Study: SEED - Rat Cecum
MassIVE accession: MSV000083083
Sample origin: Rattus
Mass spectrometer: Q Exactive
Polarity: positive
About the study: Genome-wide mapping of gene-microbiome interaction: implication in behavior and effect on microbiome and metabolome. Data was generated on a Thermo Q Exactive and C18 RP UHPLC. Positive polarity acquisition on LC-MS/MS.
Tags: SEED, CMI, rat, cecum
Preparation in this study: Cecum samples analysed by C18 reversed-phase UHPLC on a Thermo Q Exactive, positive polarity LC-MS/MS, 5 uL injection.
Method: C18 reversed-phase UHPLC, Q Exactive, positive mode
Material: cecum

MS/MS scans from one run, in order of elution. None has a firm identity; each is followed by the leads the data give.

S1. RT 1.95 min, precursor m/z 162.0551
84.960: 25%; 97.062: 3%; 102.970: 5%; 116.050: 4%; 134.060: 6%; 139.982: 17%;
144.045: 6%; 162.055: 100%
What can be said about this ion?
Best ion formula, uncertain: C9H8NO2+.

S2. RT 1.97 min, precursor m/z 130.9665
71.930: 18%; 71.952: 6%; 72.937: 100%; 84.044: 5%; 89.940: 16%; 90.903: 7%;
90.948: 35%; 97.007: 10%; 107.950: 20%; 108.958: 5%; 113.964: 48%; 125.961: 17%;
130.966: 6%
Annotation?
Likely inorganic or metal-containing ion.

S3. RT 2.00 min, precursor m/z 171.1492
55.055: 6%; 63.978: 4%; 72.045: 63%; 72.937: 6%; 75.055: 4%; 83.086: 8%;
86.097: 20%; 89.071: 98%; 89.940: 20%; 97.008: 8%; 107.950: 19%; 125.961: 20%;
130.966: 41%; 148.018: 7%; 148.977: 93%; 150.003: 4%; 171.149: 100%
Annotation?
[M+H]+ of C9H18N2O; best candidate, uncertain: 3-Cyclohexyl-1,1-dimethylurea, CN(C)C(=O)NC1CCCCC1.

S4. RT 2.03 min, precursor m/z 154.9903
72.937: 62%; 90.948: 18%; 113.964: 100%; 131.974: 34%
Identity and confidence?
Likely inorganic or metal-containing ion.

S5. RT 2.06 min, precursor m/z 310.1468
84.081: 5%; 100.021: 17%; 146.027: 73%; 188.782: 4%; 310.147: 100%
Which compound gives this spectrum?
Best ion formula, uncertain: C16H24NO3S+. A better scan would help confirm this.
Peaks:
- 84.081 = C5H10N+
- 100.021 = C4H6NS+
- 146.027 = C5H8NO2S+
- 310.147 = C16H24NO3S+ precursor
Candidates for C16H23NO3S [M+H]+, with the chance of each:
- CCC(C)(C)c1ccc(OCC2NC(C(=O)O)CS2)cc1 0.24
- Cc1ccc(C(C)(C)C)c(OCC2NC(C(=O)O)CS2)c1 0.07
- none of these 0.69

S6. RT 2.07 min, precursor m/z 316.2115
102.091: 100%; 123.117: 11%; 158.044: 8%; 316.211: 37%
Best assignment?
Ion C16H30NO5+, likely [M+H]+ of C16H29NO5; structure open.
Peaks:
- 102.091 = C5H12NO+
- 123.117 = C9H15+
- 158.044 = C6H8NO4+
- 316.211 = C16H30NO5+ precursor
Candidates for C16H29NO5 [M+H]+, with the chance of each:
- COC(=O)CCC(=O)OCCN1C(C)(C)CC(O)CC1(C)C 0.06
- C=C(CC(=O)OC)OOCCN1C(C)(C)CC(O)CC1(C)C 0.04
- none of these 0.90

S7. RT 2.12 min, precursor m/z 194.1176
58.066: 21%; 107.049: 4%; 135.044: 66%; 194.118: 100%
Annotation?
[M]+ of C11H16NO2; best candidate, uncertain: (4-carboxyphenyl)methyl-trimethylazanium, C[N+](C)(C)Cc1ccc(C(=O)O)cc1.
Peaks:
- 58.066 = C3H8N+
- 107.049 = C7H7O+ (loss of C4H9NO)
- 135.044 = C8H7O2+ (loss of C3H9N)
- 194.118 = C11H16NO2+ precursor
Candidates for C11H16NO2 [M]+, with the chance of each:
- (4-carboxyphenyl)methyl-trimethylazanium, C[N+](C)(C)Cc1ccc(C(=O)O)cc1 0.58
- (3-carboxyphenyl)methyl-trimethylazanium, C[N+](C)(C)Cc1cccc(C(=O)O)c1 0.06
- none of these 0.36

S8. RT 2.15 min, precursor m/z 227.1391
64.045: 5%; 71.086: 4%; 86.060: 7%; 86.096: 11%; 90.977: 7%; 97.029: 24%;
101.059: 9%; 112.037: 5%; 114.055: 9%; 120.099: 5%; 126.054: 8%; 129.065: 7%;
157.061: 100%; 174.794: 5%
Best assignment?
[M+H]+ of C11H18N2O3; best candidate, uncertain: pentobarbital, CCCC(C)C1(CC)C(=O)NC(=O)NC1=O.
Peaks:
- 71.086 = C5H11+
- 86.060 = C4H8NO+
- 86.096 = C5H12N+
- 97.029 = C5H5O2+
- 101.059 = C5H9O2+
- 114.055 = C5H8NO2+
- 126.054 = C6H8NO2+
- 129.065 = C5H9N2O2+ (loss of C6H10O)
- 157.061 = C6H9N2O3+ (loss of C5H10)
Candidates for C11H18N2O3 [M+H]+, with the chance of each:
- pentobarbital, CCCC(C)C1(CC)C(=O)NC(=O)NC1=O 0.61
- Amobarbital, CCC1(CCC(C)C)C(=O)N=C(O)NC1=O 0.14
- 5-ethyl-5-pentan-3-yl-1,3-diazinane-2,4,6-trione, CCC(CC)C1(CC)C(=O)NC(=O)NC1=O 0.08
- none of these 0.17

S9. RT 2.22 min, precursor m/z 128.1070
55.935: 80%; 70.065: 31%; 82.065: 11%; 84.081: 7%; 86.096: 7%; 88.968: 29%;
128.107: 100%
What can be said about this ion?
Best ion formula, uncertain: C7H14NO+.

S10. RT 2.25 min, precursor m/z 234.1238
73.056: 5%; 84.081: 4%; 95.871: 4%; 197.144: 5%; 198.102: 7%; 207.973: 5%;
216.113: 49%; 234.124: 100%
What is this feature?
Ion C12H16N3O2+, likely [M+H]+ of C12H15N3O2; structure open. A better scan would help confirm this.
Peaks:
- 84.081 = C5H10N+
- 216.113 = C12H14N3O+ (loss of H2O)
- 234.124 = C12H16N3O2+ precursor

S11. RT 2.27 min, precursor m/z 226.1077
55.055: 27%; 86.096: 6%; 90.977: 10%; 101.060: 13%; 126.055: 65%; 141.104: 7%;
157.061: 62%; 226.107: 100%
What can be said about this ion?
Best ion formula, uncertain: C11H16NO4+.
Peaks:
- 55.055 = C4H7+
- 86.096 = C5H12N+
- 101.060 = C5H9O2+
- 126.055 = C6H8NO2+
- 226.107 = C11H16NO4+ precursor
Candidates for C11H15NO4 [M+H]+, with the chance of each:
- 5-(3-hydroxy-2-methyl-4-oxo-1-pyridinyl)pentanoic acid, Cc1c(O)c(=O)ccn1CCCCC(=O)O 0.35
- none of these 0.65

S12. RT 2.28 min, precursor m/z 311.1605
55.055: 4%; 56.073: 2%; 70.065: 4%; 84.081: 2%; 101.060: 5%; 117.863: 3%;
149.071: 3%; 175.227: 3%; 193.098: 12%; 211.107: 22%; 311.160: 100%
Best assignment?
Ion C15H23N2O5+, likely [M+H]+ of C15H22N2O5; structure open. A better scan would help confirm this.
Peaks:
- 55.055 = C4H7+
- 70.065 = C4H8N+
- 84.081 = C5H10N+
- 101.060 = C5H9O2+
- 149.071 = C8H9N2O+
- 193.098 = C10H13N2O2+
- 211.107 = C10H15N2O3+
- 311.160 = C15H23N2O5+ precursor

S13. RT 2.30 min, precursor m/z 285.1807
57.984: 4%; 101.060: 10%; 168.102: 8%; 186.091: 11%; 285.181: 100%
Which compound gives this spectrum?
Ion C14H25N2O4+, likely [M+H]+ of C14H24N2O4; structure open. A better scan would help confirm this.
Peaks:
- 101.060 = C5H9O2+
- 168.102 = C9H14NO2+
- 186.091 = C12H12NO+ (loss of C2H13NO3)
- 285.181 = C14H25N2O4+ precursor

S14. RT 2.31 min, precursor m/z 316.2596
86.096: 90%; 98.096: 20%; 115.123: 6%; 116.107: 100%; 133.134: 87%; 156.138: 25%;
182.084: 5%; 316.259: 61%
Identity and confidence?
Tentative formulas, best first: C16H34N3O3+ (score 0.71, explains 95%). Top candidate: [M+H]+ of C16H33N3O3. Assuming C16H34N3O3+: assigned ions: 156.138 C9H18NO+, 133.134 C6H17N2O+, 116.107 C6H14NO+, 115.123 C6H15N2+, 98.096 C6H12N+, 86.096 C5H12N+. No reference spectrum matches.

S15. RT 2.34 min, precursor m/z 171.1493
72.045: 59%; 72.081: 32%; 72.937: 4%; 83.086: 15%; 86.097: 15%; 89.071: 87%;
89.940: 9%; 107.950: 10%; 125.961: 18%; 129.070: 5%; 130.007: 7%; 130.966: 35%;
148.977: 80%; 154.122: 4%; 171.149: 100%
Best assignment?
[M+H]+ of C9H18N2O; best candidate, uncertain: 3-Cyclohexyl-1,1-dimethylurea, CN(C)C(=O)NC1CCCCC1.
Peaks:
- 72.045 = C3H6NO+ (loss of C6H13N)
- 72.081 = C4H10N+ (loss of C5H9NO)
- 83.086 = C6H11+ (loss of C3H8N2O)
- 86.097 = C5H12N+ (loss of C4H7NO)
- 89.071 = C3H9N2O+ (loss of C6H10)
- 154.122 = C9H16NO+ (loss of NH3)
- 171.149 = C9H19N2O+ precursor
Candidates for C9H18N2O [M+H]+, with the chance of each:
- 3-Cyclohexyl-1,1-dimethylurea, CN(C)C(=O)NC1CCCCC1 0.59
- none of these 0.41

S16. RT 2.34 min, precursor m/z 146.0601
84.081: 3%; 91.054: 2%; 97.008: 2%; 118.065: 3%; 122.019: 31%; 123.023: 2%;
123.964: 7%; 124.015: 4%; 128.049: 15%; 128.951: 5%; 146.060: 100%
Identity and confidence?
The ion is C9H8NO+.
